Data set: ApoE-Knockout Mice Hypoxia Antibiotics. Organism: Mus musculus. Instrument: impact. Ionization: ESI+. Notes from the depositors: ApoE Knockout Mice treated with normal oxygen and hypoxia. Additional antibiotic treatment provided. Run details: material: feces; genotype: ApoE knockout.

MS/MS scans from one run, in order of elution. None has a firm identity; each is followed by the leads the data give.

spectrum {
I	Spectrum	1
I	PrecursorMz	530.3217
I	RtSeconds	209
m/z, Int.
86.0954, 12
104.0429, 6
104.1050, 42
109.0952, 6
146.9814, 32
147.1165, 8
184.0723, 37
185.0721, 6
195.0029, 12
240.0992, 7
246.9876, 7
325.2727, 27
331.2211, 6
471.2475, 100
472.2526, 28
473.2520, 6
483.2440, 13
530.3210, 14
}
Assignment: Probably LPC 17:1, C25H50NO7P, as [M+Na]+. Confidence 0.73.
Fragment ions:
  530.3210 = C25H50NNaO7P+ (precursor)
  471.2475 = C22H41NaO7P+
  325.2727 = C20H37O3+
  147.1165 = C11H15+
  146.9814 = C2H5NaO4P+
  86.0954 = C5H12N+

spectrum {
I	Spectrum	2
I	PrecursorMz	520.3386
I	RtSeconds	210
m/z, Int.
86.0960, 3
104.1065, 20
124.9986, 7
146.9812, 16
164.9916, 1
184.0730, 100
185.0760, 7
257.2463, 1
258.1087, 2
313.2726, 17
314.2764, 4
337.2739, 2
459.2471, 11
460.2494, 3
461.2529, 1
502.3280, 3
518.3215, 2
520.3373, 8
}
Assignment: A weak lead: LPC 18:2, C26H50NO7P, [M+H]+. Confidence 0.54.
Fragment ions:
  520.3373 = C26H51NO7P+ (precursor)
  313.2726 = C19H37O3+
  124.9986 = C2H6O4P+
  104.1065 = C5H14NO+

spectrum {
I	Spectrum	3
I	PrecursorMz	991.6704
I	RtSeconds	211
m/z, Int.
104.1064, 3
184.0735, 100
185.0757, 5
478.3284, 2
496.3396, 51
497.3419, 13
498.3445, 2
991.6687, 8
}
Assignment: Composition C48H101N2O14P2+; not identified further.

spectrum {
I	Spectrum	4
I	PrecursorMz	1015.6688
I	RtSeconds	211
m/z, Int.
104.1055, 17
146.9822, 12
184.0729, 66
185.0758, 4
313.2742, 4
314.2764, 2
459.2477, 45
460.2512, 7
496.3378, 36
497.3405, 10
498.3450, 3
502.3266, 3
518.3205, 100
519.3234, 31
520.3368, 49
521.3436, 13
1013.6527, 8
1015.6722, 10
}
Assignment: A weak lead: LPC 17:1, C25H50NO7P, [2M+H]+. This ion alone may not settle the call. Confidence 0.59.
Fragment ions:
  1015.6722 = C50H101N2O14P2+ (precursor)
  518.3205 = C26H49NO7P+
  104.1055 = C5H14NO+

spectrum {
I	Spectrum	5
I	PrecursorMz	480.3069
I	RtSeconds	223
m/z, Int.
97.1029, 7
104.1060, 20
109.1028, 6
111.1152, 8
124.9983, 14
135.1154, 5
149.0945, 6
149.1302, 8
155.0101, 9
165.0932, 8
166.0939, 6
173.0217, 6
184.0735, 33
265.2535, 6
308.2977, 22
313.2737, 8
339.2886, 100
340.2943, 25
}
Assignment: Composition C23H47NO7P+; not identified further. A better scan would help confirm this. Confidence 0.98.
Fragment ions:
  339.2886 = C21H39O3+
  155.0101 = C3H8O5P+
  149.0945 = C10H13O+
  135.1154 = C10H15+
  124.9983 = C2H6O4P+
  104.1060 = C5H14NO+

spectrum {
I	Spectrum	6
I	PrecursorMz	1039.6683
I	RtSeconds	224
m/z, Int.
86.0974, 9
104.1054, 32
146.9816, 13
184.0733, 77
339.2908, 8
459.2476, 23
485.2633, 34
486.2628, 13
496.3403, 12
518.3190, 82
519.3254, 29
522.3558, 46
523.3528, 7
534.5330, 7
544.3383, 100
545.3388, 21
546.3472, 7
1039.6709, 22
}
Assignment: Best ion formula, uncertain: C52H101N2O14P2+. This ion alone may not settle the call. Confidence 0.78.
Fragment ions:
  1039.6709 = C52H101N2O14P2+ (precursor)
  496.3403 = C31H46NO4+

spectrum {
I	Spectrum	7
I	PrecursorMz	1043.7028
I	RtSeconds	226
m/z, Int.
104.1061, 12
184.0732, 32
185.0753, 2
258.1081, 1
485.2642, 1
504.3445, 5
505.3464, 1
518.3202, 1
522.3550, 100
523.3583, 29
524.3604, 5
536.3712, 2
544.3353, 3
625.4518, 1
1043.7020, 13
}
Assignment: Composition C52H105N2O14P2+; not identified further. Some main peaks are unassigned, so the spectrum may be mixed.

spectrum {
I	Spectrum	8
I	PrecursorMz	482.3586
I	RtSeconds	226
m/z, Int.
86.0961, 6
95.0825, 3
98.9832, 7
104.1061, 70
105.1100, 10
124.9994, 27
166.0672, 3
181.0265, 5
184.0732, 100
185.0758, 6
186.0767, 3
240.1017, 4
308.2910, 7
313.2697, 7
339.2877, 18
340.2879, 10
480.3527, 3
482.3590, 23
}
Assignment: Probably LPC O-16:0, C24H52NO6P, as [M+H]+. Confidence 0.73.
Fragment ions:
  339.2877 = C21H39O3+
  124.9994 = C2H6O4P+
  104.1061 = C5H14NO+
  98.9832 = H4O4P+
  86.0961 = C5H12N+

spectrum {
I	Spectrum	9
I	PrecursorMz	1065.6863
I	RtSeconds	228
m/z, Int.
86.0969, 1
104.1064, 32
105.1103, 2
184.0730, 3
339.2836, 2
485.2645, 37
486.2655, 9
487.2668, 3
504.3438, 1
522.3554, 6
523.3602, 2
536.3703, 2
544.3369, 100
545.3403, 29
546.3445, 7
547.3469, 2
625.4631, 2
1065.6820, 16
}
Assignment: Composition C52H104N2NaO14P2+; not identified further. Some main peaks are unassigned, so the spectrum may be mixed.

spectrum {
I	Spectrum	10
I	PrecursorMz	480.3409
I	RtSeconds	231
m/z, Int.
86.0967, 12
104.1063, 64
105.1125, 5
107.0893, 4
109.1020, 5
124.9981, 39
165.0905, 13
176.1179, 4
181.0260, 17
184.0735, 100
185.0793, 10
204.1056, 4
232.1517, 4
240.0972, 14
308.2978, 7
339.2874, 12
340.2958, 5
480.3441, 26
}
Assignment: Small ions: 165.0905 C10H13O2+, 104.1063 C5H14NO+. Often a marker: 104.1063 (choline); isomers are possible. No formula scored well. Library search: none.

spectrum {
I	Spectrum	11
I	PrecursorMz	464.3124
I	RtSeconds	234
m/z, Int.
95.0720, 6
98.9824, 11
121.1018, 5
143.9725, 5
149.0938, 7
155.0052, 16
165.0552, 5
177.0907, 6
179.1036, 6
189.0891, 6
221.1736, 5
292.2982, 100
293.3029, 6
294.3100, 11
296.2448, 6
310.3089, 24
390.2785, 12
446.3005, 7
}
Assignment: Probably LPE O-18:2, C23H46NO6P, as [M+H]+. Confidence 0.76.
Fragment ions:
  446.3005 = C23H45NO5P+
  310.3089 = C20H40NO+
  292.2982 = C20H38N+
  189.0891 = C12H13O2+
  177.0907 = C11H13O2+

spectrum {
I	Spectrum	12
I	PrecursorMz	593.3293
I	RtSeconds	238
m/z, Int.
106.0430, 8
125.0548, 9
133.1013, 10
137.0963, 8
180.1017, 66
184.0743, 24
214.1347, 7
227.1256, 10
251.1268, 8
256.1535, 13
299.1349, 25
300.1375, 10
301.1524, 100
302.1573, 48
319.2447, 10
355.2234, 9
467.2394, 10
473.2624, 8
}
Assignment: Likely formula C33H44N4O6 ([M+H]+, ion C33H45N4O6+). A better scan would help confirm this. Confidence 0.86.
Candidates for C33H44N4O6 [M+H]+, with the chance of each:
  27% CCC1=C(C)C(Cc2[nH]c(Cc3[nH]c(CC4NC(=O)C(C)C4CC)c(C)c3CCC(=O)O)c(CCC(=O)O)c2C)=NC1=O
  5% CCC1=C(C)C(Cc2[nH]c(Cc3[nH]c(CC4NC(=O)C(CC)=C4C)c(C)c3CCC(=O)O)c(CCC(=O)O)c2C)NC1=O
  68% not listed
Fragment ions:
  473.2624 = C26H37N2O6+
  467.2394 = C28H35O6+
  301.1524 = C17H21N2O3+
  299.1349 = C14H21NO6+•
  256.1535 = C13H22NO4+
  180.1017 = C10H14NO2+
  137.0963 = C9H13O+
  133.1013 = C10H13+
  125.0548 = C2H9N2O4+

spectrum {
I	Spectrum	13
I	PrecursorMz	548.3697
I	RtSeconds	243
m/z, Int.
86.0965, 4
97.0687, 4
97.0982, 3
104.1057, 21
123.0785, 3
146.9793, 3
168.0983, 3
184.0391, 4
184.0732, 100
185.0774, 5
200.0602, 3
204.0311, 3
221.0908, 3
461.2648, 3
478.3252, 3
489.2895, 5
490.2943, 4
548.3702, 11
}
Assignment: Probably LPC 20:2, C28H54NO7P, as [M+H]+. Confidence 0.76.
Fragment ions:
  548.3702 = C28H55NO7P+ (precursor)
  184.0391 = C11H6NO2+
  104.1057 = C5H14NO+

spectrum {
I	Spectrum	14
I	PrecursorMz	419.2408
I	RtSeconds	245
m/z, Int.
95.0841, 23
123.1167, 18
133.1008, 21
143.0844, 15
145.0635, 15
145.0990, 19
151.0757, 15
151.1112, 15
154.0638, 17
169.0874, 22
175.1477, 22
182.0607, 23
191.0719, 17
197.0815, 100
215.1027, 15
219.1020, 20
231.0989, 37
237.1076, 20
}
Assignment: Best ion formula, uncertain: C24H35O6+. A better scan would help confirm this.

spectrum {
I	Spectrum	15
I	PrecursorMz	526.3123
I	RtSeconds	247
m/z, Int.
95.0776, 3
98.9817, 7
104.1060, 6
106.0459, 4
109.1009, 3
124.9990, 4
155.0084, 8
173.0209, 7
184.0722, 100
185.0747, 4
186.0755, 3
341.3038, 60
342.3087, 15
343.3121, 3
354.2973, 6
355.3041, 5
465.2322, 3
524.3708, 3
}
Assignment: A weak lead: LPS 18:0, C24H48NO9P, [M+H]+. Confidence 0.56.
Fragment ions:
  354.2973 = C21H40NO3+
  341.3038 = C21H41O3+
  173.0209 = C3H10O6P+
  104.1060 = C5H14NO+

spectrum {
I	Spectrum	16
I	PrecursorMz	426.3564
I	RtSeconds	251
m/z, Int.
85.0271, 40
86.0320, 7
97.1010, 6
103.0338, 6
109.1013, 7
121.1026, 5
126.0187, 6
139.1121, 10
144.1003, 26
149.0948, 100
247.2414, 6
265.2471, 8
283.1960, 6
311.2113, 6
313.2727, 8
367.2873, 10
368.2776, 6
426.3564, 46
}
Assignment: Best ion formula, uncertain: C25H48NO4+. Class: Fatty Acyls. Confidence 0.79.
Fragment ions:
  426.3564 = C25H48NO4+ (precursor)
  368.2776 = C21H38NO4+
  313.2727 = C19H37O3+
  247.2414 = C18H31+
  149.0948 = C10H13O+
  144.1003 = C7H14NO2+
  126.0187 = C5H4NO3+
  109.1013 = C8H13+
  97.1010 = C7H13+
  85.0271 = C4H5O2+

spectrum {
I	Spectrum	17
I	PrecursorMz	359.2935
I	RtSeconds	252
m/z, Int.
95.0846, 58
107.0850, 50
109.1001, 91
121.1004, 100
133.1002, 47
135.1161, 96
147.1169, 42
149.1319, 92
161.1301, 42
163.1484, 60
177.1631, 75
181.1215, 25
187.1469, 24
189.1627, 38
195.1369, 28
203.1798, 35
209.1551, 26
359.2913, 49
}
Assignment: Tentatively Lithocholic acid, CC(CCC(=O)O)C1CCC2C3CCC4CC(O)CCC4(C)C3CCC12C (C24H40O3, [M+H-H2O]+). Class: Steroids and steroid derivatives. Confidence 0.59.
Candidates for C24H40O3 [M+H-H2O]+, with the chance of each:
  59% Lithocholic acid, CC(CCC(=O)O)C1CCC2C3CCC4CC(O)CCC4(C)C3CCC12C
  4% CC(CCC(=O)O)C1CCC2C3CCC4CCCC(O)C4(C)C3CCC12C
  3% 7alpha-Hydroxy-5beta-cholan-24-oic Acid, CC(CCC(=O)O)C1CCC2C3C(O)CC4CCCCC4(C)C3CCC12C
  34% not listed
Fragment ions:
  359.2913 = C24H39O2+ (precursor)
  195.1369 = C12H19O2+
  189.1627 = C14H21+
  187.1469 = C14H19+
  181.1215 = C11H17O2+
  177.1631 = C13H21+
  149.1319 = C11H17+
  147.1169 = C11H15+
  135.1161 = C10H15+
  133.1002 = C10H13+
  121.1004 = C9H13+
  109.1001 = C8H13+
  107.0850 = C8H11+
  95.0846 = C7H11+

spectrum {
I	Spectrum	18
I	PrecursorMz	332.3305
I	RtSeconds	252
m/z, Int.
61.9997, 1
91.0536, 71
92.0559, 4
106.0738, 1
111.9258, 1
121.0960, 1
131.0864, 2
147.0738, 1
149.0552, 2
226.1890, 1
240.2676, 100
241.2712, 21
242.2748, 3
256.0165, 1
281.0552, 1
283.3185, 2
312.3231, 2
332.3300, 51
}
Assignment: Composition C23H42N+; not identified further. A better scan would help confirm this. Confidence 0.97.
Fragment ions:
  332.3300 = C23H42N+ (precursor)
  240.2676 = C16H34N+
  91.0536 = C7H7+

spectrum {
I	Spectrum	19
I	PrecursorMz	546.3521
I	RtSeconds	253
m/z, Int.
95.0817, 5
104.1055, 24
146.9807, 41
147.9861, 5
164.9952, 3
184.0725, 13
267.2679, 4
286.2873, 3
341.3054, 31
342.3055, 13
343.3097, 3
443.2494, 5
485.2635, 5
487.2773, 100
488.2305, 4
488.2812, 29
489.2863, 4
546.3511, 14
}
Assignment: A weak lead: LPC 18:0, C26H54NO7P, [M+Na]+. Confidence 0.52.
Fragment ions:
  546.3511 = C26H54NNaO7P+ (precursor)
  487.2773 = C23H45NaO7P+
  443.2494 = C21H41NaO6P+
  341.3054 = C24H39N+•
  146.9807 = C2H5NaO4P+
  104.1055 = C5H14NO+

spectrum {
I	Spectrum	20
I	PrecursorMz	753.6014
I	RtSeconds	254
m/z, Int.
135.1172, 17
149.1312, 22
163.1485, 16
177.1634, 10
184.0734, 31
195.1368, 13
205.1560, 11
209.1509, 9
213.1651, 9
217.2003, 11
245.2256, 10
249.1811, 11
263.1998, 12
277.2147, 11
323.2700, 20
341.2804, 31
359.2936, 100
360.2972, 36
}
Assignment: Small ions: 149.1312 C11H17+. No formula scored well. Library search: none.

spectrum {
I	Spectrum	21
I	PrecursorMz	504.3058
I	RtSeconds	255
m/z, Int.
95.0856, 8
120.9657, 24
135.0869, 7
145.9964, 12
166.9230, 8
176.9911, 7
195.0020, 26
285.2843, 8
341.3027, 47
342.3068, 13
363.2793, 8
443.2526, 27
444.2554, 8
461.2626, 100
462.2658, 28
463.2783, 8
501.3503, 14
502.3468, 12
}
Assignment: Probably LPE 18:0, C23H48NO7P, as [M+Na]+. Confidence 0.76.
Fragment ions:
  461.2626 = C21H43NaO7P+
  443.2526 = C21H41NaO6P+
  341.3027 = C21H41O3+
  195.0020 = C3H9NaO6P+
  176.9911 = C3H7NaO5P+
  145.9964 = C2H6NNaO3P+
  95.0856 = C7H11+

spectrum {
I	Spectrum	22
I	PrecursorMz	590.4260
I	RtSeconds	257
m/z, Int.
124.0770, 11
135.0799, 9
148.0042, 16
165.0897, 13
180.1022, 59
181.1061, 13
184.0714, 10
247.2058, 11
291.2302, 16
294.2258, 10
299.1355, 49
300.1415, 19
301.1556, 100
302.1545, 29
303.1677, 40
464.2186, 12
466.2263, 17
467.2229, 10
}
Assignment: Composition C31H60NO9+; not identified further. A better scan would help confirm this.

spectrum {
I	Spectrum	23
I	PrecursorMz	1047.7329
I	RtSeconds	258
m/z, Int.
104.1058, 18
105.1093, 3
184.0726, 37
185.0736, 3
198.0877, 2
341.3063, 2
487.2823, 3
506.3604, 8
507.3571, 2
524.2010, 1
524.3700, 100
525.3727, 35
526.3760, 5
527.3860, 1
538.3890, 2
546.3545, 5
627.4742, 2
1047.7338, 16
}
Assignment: Composition C52H109N2O14P2+; not identified further. Some main peaks are unassigned, so the spectrum may be mixed.

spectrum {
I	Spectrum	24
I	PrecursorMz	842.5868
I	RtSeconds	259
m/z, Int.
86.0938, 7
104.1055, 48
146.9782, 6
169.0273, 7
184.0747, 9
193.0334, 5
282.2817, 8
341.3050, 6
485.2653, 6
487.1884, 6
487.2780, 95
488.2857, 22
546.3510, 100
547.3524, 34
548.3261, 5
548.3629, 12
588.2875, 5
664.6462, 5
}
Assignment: Best ion formula, uncertain: C46H85NO10P+. A better scan would help confirm this. Confidence 0.78.
Fragment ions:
  546.3510 = C28H53NO7P+
  488.2857 = C25H45O7P+•
  487.2780 = C25H44O7P+
  485.2653 = C25H42O7P+
  193.0334 = C6H9O7+
  104.1055 = C5H14NO+

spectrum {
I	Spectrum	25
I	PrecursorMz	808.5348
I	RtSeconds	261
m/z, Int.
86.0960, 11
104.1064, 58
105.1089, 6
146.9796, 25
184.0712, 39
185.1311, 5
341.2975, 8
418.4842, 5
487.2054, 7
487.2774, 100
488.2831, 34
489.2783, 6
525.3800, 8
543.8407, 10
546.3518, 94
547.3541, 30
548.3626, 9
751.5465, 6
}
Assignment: Small ions: 104.1064 C5H14NO+, 86.0960 C5H12N+. Often a marker: 104.1064 (choline); isomers are possible. No formula scored well. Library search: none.
